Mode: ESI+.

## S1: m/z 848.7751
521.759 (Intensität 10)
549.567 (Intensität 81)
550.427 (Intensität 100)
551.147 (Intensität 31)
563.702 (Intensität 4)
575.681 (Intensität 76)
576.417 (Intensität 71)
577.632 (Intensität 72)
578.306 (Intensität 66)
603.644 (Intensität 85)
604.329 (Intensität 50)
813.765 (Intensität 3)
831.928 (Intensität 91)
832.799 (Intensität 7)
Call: Ion formula probably C53H102NO6+. Retention 27.8 min.

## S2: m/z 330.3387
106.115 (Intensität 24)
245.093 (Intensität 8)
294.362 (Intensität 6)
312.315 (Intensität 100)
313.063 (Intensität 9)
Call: Ion formula probably C20H44NO2+. Much of the strong signal is not assigned to this ion. Retention 27.8 min.

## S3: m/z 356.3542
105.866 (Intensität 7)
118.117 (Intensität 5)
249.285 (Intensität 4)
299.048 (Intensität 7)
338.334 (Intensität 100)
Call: Composition C22H46NO2+; not identified further. Much of the strong signal is not assigned to this ion. Retention 27.9 min.

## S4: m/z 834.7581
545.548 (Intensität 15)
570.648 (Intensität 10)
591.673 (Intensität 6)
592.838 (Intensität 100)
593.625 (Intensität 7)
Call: Ion formula probably C52H100NO6+. This scan alone may not settle the call. Much of the strong signal is not assigned to this ion. Retention 27.9 min.

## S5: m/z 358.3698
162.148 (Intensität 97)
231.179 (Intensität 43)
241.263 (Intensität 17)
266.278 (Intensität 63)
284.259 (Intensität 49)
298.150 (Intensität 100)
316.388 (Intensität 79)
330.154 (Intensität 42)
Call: Ion formula probably C22H48NO2+. Retention 27.9 min.

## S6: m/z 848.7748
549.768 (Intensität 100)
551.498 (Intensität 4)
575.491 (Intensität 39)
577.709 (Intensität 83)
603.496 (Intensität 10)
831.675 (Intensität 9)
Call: Ion formula probably C53H102NO6+. Retention 27.9 min.

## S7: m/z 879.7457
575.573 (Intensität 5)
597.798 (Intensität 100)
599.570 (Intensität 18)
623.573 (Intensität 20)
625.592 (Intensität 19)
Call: Composition C55H100NaO6+; not identified further. This scan alone may not settle the call. Retention 27.9 min.

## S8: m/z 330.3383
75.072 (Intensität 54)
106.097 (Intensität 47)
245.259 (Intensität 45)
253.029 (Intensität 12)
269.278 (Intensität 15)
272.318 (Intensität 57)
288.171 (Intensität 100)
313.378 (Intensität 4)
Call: Ion formula probably C20H44NO2+. Much of the strong signal is not assigned to this ion. Retention 27.9 min.

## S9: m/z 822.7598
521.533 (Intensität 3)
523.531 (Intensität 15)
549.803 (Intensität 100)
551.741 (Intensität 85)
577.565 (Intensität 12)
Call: Ion formula probably C51H100NO6+. This scan alone may not settle the call. Retention 27.9 min.

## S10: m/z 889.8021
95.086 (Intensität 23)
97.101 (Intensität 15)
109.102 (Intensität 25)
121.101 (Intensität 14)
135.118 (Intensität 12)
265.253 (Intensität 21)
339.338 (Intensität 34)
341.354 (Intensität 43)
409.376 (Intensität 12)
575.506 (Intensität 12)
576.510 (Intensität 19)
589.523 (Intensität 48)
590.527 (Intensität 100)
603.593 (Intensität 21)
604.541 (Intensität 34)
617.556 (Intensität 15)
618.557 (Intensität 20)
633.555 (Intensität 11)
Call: Ion formula probably C55H105N2O6+. Another ion of the same compound would help confirm this. Retention 27.9 min.

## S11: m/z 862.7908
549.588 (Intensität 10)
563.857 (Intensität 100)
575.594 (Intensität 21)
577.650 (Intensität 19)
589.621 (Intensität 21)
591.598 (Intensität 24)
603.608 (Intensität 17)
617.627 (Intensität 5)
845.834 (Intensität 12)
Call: Composition C54H104NO6+; not identified further. This scan alone may not settle the call. Much of the strong signal is not assigned to this ion. Retention 28.0 min.

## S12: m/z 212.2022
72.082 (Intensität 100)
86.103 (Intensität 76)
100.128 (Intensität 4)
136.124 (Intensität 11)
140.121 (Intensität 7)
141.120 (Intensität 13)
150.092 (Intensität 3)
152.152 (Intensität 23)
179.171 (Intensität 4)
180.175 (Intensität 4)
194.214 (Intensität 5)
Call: Ion formula probably C13H26NO+. This scan alone may not settle the call. Much of the strong signal is not assigned to this ion. Retention 28.0 min.

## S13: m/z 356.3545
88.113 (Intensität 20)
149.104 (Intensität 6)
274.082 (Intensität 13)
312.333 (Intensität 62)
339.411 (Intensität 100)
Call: Composition C22H46NO2+; not identified further. Retention 28.0 min.

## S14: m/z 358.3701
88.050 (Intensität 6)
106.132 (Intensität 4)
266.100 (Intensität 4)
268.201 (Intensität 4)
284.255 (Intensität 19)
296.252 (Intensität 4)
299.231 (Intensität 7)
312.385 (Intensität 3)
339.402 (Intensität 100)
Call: Ion formula probably C22H48NO2+. Retention 28.0 min.

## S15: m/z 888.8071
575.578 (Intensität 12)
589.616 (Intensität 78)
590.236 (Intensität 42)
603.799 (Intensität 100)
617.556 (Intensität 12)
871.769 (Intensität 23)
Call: Fragment formulas: 617.556 C40H73O4+, 575.578 C39H75O2+. Ion formula probably C56H106NO6+. Retention 28.0 min.

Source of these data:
Species: Homo sapiens
MS platform: LTQ Orbitrap Velos
Time: 48 h
Strain: HEK293T
Treatment: viral protein orf7a plasmid
Material: cells
Project: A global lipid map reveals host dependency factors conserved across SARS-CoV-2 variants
